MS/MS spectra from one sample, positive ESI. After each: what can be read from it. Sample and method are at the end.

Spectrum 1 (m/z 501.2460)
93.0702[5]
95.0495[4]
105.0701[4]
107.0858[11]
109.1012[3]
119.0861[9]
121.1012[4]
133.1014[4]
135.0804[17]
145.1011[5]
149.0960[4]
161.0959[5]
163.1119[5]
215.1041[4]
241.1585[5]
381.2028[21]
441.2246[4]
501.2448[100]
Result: Best ion formula, uncertain: C26H38NaO8+. CE 27.5.
Peak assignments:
- 93.0702 = C7H9+
- 95.0495 = C6H7O+
- 105.0701 = C8H9+
- 107.0858 = C8H11+
- 109.1012 = C8H13+
- 119.0861 = C9H11+
- 121.1012 = C9H13+
- 133.1014 = C10H13+
- 135.0804 = C9H11O+
- 145.1011 = C11H13+
- 149.0960 = C10H13O+
- 161.0959 = C11H13O+
- 163.1119 = C11H15O+
- 215.1041 = C12H16NaO2+
- 241.1585 = C17H21O+
- 381.2028 = C22H30NaO4+
- 441.2246 = C24H34NaO6+
- 501.2448 = C26H38NaO8+ precursor

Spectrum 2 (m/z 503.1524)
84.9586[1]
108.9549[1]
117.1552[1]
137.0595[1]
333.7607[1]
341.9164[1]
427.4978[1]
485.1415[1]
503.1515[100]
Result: Best ion formula, uncertain: C23H28NaO11+. CE 27.5.

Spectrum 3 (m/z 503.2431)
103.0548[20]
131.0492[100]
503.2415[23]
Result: Best ion formula, uncertain: C31H35O6+. CE 27.5.
Peak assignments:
- 103.0548 = C8H7+
- 131.0492 = C9H7O+
- 503.2415 = C31H35O6+ precursor

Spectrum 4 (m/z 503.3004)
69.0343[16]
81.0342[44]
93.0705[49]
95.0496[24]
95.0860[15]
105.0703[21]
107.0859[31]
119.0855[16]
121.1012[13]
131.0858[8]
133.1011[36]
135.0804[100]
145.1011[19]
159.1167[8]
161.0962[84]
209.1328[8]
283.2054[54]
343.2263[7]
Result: Likely formula C29H42O7 ([M+H]+, ion C29H43O7+). Class: Prenol lipids. CE 27.5.
Peak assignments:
- 69.0343 = C4H5O+
- 81.0342 = C5H5O+
- 93.0705 = C7H9+
- 95.0496 = C6H7O+
- 95.0860 = C7H11+
- 105.0703 = C8H9+
- 107.0859 = C8H11+
- 119.0855 = C9H11+
- 121.1012 = C9H13+
- 131.0858 = C10H11+
- 133.1011 = C10H13+
- 135.0804 = C9H11O+
- 145.1011 = C11H13+
- 159.1167 = C12H15+
- 161.0962 = C11H13O+
- 209.1328 = C16H17+
- 283.2054 = C20H27O+
- 343.2263 = C22H31O3+

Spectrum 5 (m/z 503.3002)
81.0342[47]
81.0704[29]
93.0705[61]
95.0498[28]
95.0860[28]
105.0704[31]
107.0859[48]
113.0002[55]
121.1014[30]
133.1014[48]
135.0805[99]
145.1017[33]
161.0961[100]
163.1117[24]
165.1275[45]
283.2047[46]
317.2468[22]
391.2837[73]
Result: Likely formula C29H42O7 ([M+H]+, ion C29H43O7+). CE 27.5.
Peak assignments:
- 81.0342 = C5H5O+
- 81.0704 = C6H9+
- 93.0705 = C7H9+
- 95.0498 = C6H7O+
- 95.0860 = C7H11+
- 105.0704 = C8H9+
- 107.0859 = C8H11+
- 121.1014 = C9H13+
- 133.1014 = C10H13+
- 135.0805 = C9H11O+
- 145.1017 = C11H13+
- 161.0961 = C11H13O+
- 163.1117 = C11H15O+
- 165.1275 = C11H17O+
- 391.2837 = C24H39O4+

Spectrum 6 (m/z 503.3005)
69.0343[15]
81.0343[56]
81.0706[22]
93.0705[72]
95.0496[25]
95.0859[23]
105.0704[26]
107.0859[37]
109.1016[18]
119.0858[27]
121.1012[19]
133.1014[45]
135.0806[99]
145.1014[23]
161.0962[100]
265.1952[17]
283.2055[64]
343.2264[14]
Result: Likely formula C29H42O7 ([M+H]+, ion C29H43O7+). CE 27.5.
Peak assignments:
- 69.0343 = C4H5O+
- 81.0343 = C5H5O+
- 81.0706 = C6H9+
- 93.0705 = C7H9+
- 95.0496 = C6H7O+
- 95.0859 = C7H11+
- 105.0704 = C8H9+
- 107.0859 = C8H11+
- 109.1016 = C8H13+
- 119.0858 = C9H11+
- 121.1012 = C9H13+
- 133.1014 = C10H13+
- 135.0806 = C9H11O+
- 145.1014 = C11H13+
- 161.0962 = C11H13O+
- 265.1952 = C20H25+
- 283.2055 = C20H27O+
- 343.2264 = C22H31O3+

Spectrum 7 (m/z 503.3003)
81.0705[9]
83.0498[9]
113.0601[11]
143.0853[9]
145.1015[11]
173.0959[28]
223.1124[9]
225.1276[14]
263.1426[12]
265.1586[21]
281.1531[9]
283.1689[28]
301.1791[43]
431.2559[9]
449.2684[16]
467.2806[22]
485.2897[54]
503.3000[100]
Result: Likely Cyasterone, CC1OC(=O)C(C)C1CC(O)C(C)(O)C1CCC2(O)C3=CC(=O)C4CC(O)C(O)CC4(C)C3CCC12C (C29H44O8, [M+H-H2O]+). CE 27.5.
Structure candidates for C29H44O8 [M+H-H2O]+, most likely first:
- Cyasterone, CC1OC(=O)C(C)C1CC(O)C(C)(O)C1CCC2(O)C3=CC(=O)C4CC(O)C(O)CC4(C)C3CCC12C, p=0.77
- CC(O)C1CC(C(C)(O)C2CCC3(O)C4=CC(=O)C5CC(O)C(O)CC5(C)C4CCC23C)OC(=O)C1C, p=0.05
- CCC1C(C)C(=O)OC(C(C)(O)C2CCC3(O)C4=CC(=O)C5CC(O)C(O)CC5(C)C4CCC23C)C1O, p=0.04
- CCC1(O)CC(C(C)(O)C2CCC3(O)C4=CC(=O)C5CC(O)C(O)CC5(C)C4CCC23C)OC(=O)C1C, p=0.03
- something else, p=0.11
Peak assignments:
- 81.0705 = C6H9+
- 83.0498 = C5H7O+
- 113.0601 = C6H9O2+ (*C1C(C)OC(=O)C1C)
- 143.0853 = C11H11+
- 145.1015 = C11H13+
- 173.0959 = C12H13O+
- 223.1124 = C16H15O+
- 225.1276 = C16H17O+
- 263.1426 = C19H19O+
- 265.1586 = C19H21O+
- 281.1531 = C19H21O2+
- 283.1689 = C19H23O2+
- 301.1791 = C19H25O3+
- 449.2684 = C29H37O4+
- 467.2806 = C29H39O5+
- 485.2897 = C29H41O6+
- 503.3000 = C29H43O7+ precursor

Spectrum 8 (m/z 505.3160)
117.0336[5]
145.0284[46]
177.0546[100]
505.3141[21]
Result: Best ion formula, uncertain: C29H45O7+. CE 27.5.
Structure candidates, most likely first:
- COc1cc(C=CC(=O)OCCCCCCCCCCCCCCC2C(=O)OC(C)C2O)ccc1O as [M+H]+ (in silico), p=0.06
- COc1cc(C=CC(=O)OCCCCCCCCCCCCCCCC(=O)OC(CO)CO)ccc1O as [M+H-H2O]+, p=0.06
- something else, p=0.88
Peak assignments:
- 117.0336 = C8H5O+
- 145.0284 = C9H5O2+
- 177.0546 = C10H9O3+
- 505.3141 = C29H45O7+ precursor

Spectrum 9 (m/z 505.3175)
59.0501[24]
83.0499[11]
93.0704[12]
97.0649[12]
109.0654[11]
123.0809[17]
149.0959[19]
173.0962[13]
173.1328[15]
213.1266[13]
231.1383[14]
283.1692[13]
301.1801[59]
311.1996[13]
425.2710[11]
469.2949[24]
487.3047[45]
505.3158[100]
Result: Formula candidates: C29H45O7+, score 0.59. Assuming C29H45O7+: peaks explained: 487.3047 C29H43O6+, 469.2949 C29H41O5+, 301.1801 C19H25O3+, 283.1692 C19H23O2+, 231.1383 C15H19O2+, 213.1266 C15H17O+, 173.1328 C13H17+, 173.0962 C12H13O+, 149.0959 C10H13O+, 123.0809 C8H11O+, 109.0654 C7H9O+, 97.0649 C6H9O+, 93.0704 C7H9+, 83.0499 C5H7O+, 59.0501 C3H7O+. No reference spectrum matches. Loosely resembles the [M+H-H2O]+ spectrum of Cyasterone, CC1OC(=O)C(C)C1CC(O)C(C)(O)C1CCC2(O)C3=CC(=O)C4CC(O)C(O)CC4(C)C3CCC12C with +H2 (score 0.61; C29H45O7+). CE 27.5.

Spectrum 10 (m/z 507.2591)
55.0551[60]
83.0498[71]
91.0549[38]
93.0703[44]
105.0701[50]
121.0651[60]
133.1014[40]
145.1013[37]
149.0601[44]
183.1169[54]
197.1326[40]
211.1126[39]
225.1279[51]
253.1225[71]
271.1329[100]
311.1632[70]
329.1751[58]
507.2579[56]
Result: Best ion formula, uncertain: C27H39O9+. CE 27.5.
Peak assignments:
- 55.0551 = C4H7+
- 83.0498 = C5H7O+
- 91.0549 = C7H7+
- 93.0703 = C7H9+
- 105.0701 = C8H9+
- 121.0651 = C8H9O+
- 133.1014 = C10H13+
- 145.1013 = C11H13+
- 149.0601 = C9H9O2+
- 183.1169 = C14H15+
- 197.1326 = C15H17+
- 211.1126 = C15H15O+
- 225.1279 = C16H17O+
- 253.1225 = C17H17O2+
- 271.1329 = C17H19O3+
- 329.1751 = C20H25O4+
- 507.2579 = C27H39O9+ precursor

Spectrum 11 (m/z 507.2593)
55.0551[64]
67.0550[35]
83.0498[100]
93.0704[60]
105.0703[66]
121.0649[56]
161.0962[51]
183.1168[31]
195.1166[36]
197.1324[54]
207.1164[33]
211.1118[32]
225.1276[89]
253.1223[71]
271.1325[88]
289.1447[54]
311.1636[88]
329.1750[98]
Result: Likely formula C27H38O9 ([M+H]+, ion C27H39O9+). CE 27.5.
Structure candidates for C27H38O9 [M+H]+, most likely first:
- CC=C(C)C(=O)OC1OC2CC3C(C)(CCC4CCOC4=O)C(C)C(O)C(OC(C)=O)C13C1(CO1)C2, p=0.29
- CC=C(C)C(=O)OC1OC2CC3C(C)(CCC4CCOC4=O)C(C)C(OC(C)=O)C(O)C13C1(CO1)C2, p=0.19
- something else, p=0.52
Peak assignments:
- 55.0551 = C4H7+
- 67.0550 = C5H7+
- 83.0498 = C5H7O+
- 93.0704 = C7H9+
- 105.0703 = C8H9+
- 121.0649 = C8H9O+
- 161.0962 = C11H13O+
- 183.1168 = C14H15+
- 195.1166 = C15H15+
- 197.1324 = C15H17+
- 207.1164 = C16H15+
- 211.1118 = C15H15O+
- 225.1276 = C16H17O+
- 253.1223 = C17H17O2+
- 271.1325 = C17H19O3+
- 311.1636 = C20H23O3+
- 329.1750 = C20H25O4+

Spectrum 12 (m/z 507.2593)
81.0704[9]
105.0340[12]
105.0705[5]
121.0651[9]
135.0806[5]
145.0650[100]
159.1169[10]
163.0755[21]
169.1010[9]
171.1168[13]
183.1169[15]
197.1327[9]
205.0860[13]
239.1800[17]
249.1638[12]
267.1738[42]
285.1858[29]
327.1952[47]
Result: Best ion formula, uncertain: C27H39O9+. CE 27.5.
Peak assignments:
- 81.0704 = C6H9+
- 105.0340 = C7H5O+
- 105.0705 = C8H9+
- 121.0651 = C8H9O+
- 135.0806 = C9H11O+
- 145.0650 = C10H9O+
- 159.1169 = C12H15+
- 163.0755 = C10H11O2+
- 169.1010 = C13H13+
- 171.1168 = C13H15+
- 183.1169 = C14H15+
- 197.1327 = C15H17+
- 205.0860 = C12H13O3+
- 239.1800 = C18H23+
- 249.1638 = C19H21+
- 267.1738 = C19H23O+
- 285.1858 = C19H25O2+
- 327.1952 = C21H27O3+

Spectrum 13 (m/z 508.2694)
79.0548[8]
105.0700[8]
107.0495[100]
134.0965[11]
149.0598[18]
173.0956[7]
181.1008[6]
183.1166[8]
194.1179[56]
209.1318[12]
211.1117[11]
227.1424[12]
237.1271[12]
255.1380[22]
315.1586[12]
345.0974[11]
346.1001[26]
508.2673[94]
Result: Best ion formula, uncertain: C30H38NO6+. CE 27.5.
Peak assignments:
- 79.0548 = C6H7+
- 105.0700 = C8H9+
- 107.0495 = C7H7O+
- 134.0965 = C9H12N+
- 149.0598 = C9H9O2+
- 173.0956 = C12H13O+
- 181.1008 = C14H13+
- 183.1166 = C14H15+
- 194.1179 = C11H16NO2+
- 209.1318 = C16H17+
- 211.1117 = C15H15O+
- 227.1424 = C16H19O+
- 237.1271 = C17H17O+
- 255.1380 = C17H19O2+
- 315.1586 = C19H23O4+
- 508.2673 = C30H38NO6+ precursor

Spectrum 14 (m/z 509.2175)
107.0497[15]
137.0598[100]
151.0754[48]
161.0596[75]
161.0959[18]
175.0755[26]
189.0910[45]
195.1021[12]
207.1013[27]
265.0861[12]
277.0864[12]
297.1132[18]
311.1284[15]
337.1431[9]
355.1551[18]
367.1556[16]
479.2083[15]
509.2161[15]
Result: Likely formula C29H32O8 ([M+H]+, ion C29H33O8+). CE 27.5.
Peak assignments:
- 107.0497 = C7H7O+
- 137.0598 = C8H9O2+
- 151.0754 = C9H11O2+
- 161.0596 = C10H9O2+
- 161.0959 = C11H13O+
- 175.0755 = C11H11O2+
- 189.0910 = C12H13O2+
- 195.1021 = C11H15O3+
- 207.1013 = C12H15O3+
- 265.0861 = C17H13O3+
- 277.0864 = C18H13O3+
- 297.1132 = C18H17O4+
- 311.1284 = C19H19O4+
- 337.1431 = C21H21O4+
- 355.1551 = C21H23O5+
- 479.2083 = C28H31O7+
- 509.2161 = C29H33O8+ precursor

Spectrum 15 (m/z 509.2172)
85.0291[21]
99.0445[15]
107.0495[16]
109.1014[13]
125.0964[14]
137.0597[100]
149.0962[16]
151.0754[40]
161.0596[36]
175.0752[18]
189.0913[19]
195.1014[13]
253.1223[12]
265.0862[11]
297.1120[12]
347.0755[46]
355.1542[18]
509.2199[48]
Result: Best ion formula, uncertain: C29H33O8+. CE 27.5.
Peak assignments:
- 85.0291 = C4H5O2+
- 99.0445 = C5H7O2+
- 107.0495 = C7H7O+
- 109.1014 = C8H13+
- 125.0964 = C8H13O+
- 137.0597 = C8H9O2+
- 149.0962 = C10H13O+
- 151.0754 = C9H11O2+
- 161.0596 = C10H9O2+
- 175.0752 = C11H11O2+
- 189.0913 = C12H13O2+
- 195.1014 = C11H15O3+
- 253.1223 = C17H17O2+
- 265.0862 = C17H13O3+
- 297.1120 = C18H17O4+
- 347.0755 = C17H15O8+
- 355.1542 = C21H23O5+
- 509.2199 = C29H33O8+ precursor

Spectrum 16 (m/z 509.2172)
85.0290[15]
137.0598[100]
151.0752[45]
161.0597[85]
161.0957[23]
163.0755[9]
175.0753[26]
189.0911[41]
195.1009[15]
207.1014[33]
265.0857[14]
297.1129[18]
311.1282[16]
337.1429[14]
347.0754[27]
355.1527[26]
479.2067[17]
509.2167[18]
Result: Likely formula C29H32O8 ([M+H]+, ion C29H33O8+). CE 27.5.
Peak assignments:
- 85.0290 = C4H5O2+
- 137.0598 = C8H9O2+
- 151.0752 = C9H11O2+
- 161.0597 = C10H9O2+
- 161.0957 = C11H13O+
- 163.0755 = C10H11O2+
- 175.0753 = C11H11O2+
- 189.0911 = C12H13O2+
- 195.1009 = C11H15O3+
- 207.1014 = C12H15O3+
- 265.0857 = C17H13O3+
- 297.1129 = C18H17O4+
- 311.1282 = C19H19O4+
- 337.1429 = C21H21O4+
- 347.0754 = C17H15O8+
- 479.2067 = C28H31O7+
- 509.2167 = C29H33O8+ precursor

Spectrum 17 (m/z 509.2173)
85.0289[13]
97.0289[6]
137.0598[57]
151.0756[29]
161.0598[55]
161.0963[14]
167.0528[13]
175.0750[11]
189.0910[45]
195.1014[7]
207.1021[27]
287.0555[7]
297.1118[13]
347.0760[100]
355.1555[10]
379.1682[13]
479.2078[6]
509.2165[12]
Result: Best ion formula, uncertain: C29H33O8+. CE 27.5.
Peak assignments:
- 85.0289 = C4H5O2+
- 97.0289 = C5H5O2+
- 137.0598 = C8H9O2+
- 151.0756 = C9H11O2+
- 161.0598 = C10H9O2+
- 161.0963 = C11H13O+
- 175.0750 = C11H11O2+
- 189.0910 = C12H13O2+
- 195.1014 = C11H15O3+
- 207.1021 = C12H15O3+
- 287.0555 = C15H11O6+
- 297.1118 = C18H17O4+
- 347.0760 = C17H15O8+
- 479.2078 = C28H31O7+
- 509.2165 = C29H33O8+ precursor

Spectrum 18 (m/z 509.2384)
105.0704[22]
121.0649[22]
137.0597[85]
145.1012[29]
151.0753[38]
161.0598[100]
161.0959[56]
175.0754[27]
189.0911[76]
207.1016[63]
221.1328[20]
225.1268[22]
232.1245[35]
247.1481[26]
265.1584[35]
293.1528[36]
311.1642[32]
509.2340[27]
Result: Best ion formula, uncertain: C26H37O10+. CE 27.5.
Peak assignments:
- 105.0704 = C8H9+
- 121.0649 = C8H9O+
- 137.0597 = C8H9O2+
- 145.1012 = C11H13+
- 151.0753 = C9H11O2+
- 161.0598 = C10H9O2+
- 161.0959 = C11H13O+
- 175.0754 = C11H11O2+
- 189.0911 = C12H13O2+
- 207.1016 = C12H15O3+
- 221.1328 = C17H17+
- 225.1268 = C16H17O+
- 232.1245 = C18H16+•
- 247.1481 = C19H19+
- 265.1584 = C19H21O+
- 311.1642 = C20H23O3+
- 509.2340 = C26H37O10+ precursor

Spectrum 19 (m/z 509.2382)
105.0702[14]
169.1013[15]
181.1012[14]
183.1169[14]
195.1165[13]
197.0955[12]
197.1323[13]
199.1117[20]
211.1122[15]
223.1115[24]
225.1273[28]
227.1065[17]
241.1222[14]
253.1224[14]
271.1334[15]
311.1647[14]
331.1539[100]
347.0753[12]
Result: Best ion formula, uncertain: C26H37O10+. CE 27.5.
Structure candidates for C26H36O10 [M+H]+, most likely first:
- Acetyl T-2, CC(=O)OCC12CC(OC(=O)CC(C)C)C(C)=CC1OC1C(OC(C)=O)C(OC(C)=O)C2(C)C12CO2, p=0.18
- something else, p=0.82
Peak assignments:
- 105.0702 = C8H9+
- 169.1013 = C13H13+
- 181.1012 = C14H13+
- 183.1169 = C14H15+
- 195.1165 = C15H15+
- 197.0955 = C14H13O+
- 197.1323 = C15H17+
- 199.1117 = C14H15O+
- 211.1122 = C15H15O+
- 223.1115 = C16H15O+
- 225.1273 = C16H17O+
- 227.1065 = C15H15O2+
- 241.1222 = C16H17O2+
- 253.1224 = C17H17O2+
- 271.1334 = C17H19O3+
- 311.1647 = C20H23O3+
- 331.1539 = C19H23O5+

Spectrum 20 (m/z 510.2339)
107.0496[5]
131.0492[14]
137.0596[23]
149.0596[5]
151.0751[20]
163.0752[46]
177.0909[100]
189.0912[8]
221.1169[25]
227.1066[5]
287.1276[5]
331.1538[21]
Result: [M+NH4]+ of C25H32O10; a weak lead is COc1cc(C2Oc3c(OC)cc(CCCO)cc3C2COC2OCC(O)C(O)C2O)ccc1O or something close to it. CE 27.5.
Structure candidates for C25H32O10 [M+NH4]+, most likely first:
- COc1cc(C2Oc3c(OC)cc(CCCO)cc3C2COC2OCC(O)C(O)C2O)ccc1O, p=0.37
- COc1cc(C2Oc3c(OC)cc(CCCO)cc3C2COC2OC(CO)C(O)C2O)ccc1O, p=0.03
- COc1cc(C2Oc3c(OC)cc(CCCOC4OCC(O)C(O)C4O)cc3C2CO)ccc1O (in silico), p=0.03
- something else, p=0.57
Peak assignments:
- 107.0496 = C7H7O+
- 131.0492 = C9H7O+
- 137.0596 = C8H9O2+
- 149.0596 = C9H9O2+
- 151.0751 = C9H11O2+
- 163.0752 = C10H11O2+
- 177.0909 = C11H13O2+
- 189.0912 = C12H13O2+
- 221.1169 = C13H17O3+
- 227.1066 = C15H15O2+
- 287.1276 = C17H19O4+
- 331.1538 = C19H23O5+

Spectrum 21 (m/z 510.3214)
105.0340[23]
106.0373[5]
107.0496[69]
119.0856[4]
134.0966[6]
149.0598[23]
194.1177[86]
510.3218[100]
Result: Best ion formula, uncertain: C31H44NO5+. CE 27.5.
Peak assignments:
- 105.0340 = C7H5O+
- 107.0496 = C7H7O+
- 119.0856 = C9H11+
- 134.0966 = C9H12N+
- 149.0598 = C9H9O2+
- 194.1177 = C11H16NO2+
- 510.3218 = C31H44NO5+ precursor

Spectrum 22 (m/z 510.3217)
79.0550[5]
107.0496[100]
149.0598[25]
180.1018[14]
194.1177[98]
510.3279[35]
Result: Best ion formula, uncertain: C31H44NO5+. CE 27.5.
Peak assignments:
- 79.0550 = C6H7+
- 107.0496 = C7H7O+
- 149.0598 = C9H9O2+
- 180.1018 = C10H14NO2+
- 194.1177 = C11H16NO2+
- 510.3279 = C31H44NO5+ precursor

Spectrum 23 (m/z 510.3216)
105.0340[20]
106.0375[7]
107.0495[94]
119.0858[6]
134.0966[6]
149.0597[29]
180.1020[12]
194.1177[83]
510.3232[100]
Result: Best ion formula, uncertain: C31H44NO5+. CE 27.5.
Peak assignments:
- 105.0340 = C7H5O+
- 107.0495 = C7H7O+
- 119.0858 = C9H11+
- 134.0966 = C9H12N+
- 149.0597 = C9H9O2+
- 180.1020 = C10H14NO2+
- 194.1177 = C11H16NO2+
- 510.3232 = C31H44NO5+ precursor

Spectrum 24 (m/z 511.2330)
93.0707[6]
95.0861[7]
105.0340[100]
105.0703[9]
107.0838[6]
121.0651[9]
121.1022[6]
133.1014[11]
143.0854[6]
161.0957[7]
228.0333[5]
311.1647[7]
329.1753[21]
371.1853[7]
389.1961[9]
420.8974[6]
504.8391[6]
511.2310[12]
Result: Likely formula C29H34O8 ([M+H]+, ion C29H35O8+). CE 27.5.
Peak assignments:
- 93.0707 = C7H9+
- 95.0861 = C7H11+
- 105.0340 = C7H5O+
- 105.0703 = C8H9+
- 121.0651 = C8H9O+
- 121.1022 = C9H13+
- 133.1014 = C10H13+
- 143.0854 = C11H11+
- 161.0957 = C11H13O+
- 311.1647 = C20H23O3+
- 329.1753 = C20H25O4+
- 371.1853 = C22H27O5+
- 389.1961 = C22H29O6+
- 511.2310 = C29H35O8+ precursor

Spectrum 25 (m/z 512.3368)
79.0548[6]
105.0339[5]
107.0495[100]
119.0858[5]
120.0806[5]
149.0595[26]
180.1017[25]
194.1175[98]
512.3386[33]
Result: Formula candidates: C31H46NO5+, score 0.84. Assuming C31H46NO5+: peaks explained: 194.1175 C11H16NO2+, 180.1017 C10H14NO2+, 149.0595 C9H9O2+, 120.0806 C8H10N+, 119.0858 C9H11+, 107.0495 C7H7O+, 105.0339 C7H5O+, 79.0548 C6H7+. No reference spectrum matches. CE 27.5.

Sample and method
Organism listed for the study: Taxus wallichiana var. chinensis
Instrument: Q Exactive
Project: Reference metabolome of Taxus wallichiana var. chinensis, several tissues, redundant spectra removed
